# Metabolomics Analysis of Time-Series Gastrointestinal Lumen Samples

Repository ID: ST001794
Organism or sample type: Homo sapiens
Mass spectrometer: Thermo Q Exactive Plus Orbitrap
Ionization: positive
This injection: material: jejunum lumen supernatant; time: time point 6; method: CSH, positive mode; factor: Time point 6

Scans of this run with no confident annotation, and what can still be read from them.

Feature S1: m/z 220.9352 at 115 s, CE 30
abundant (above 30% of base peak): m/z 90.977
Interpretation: Reads as inorganic or metal-containing ion. Confidence 0.65.

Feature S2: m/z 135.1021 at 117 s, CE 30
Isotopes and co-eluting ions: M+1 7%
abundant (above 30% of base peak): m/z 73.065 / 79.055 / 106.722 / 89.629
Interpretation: C6H15O3+; most likely C6H14O3 as [M+H]+. No structure assigned.

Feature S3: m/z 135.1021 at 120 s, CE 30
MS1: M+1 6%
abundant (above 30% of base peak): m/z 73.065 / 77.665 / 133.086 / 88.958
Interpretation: C6H15O3+; most likely C6H14O3 as [M+H]+. No structure assigned.
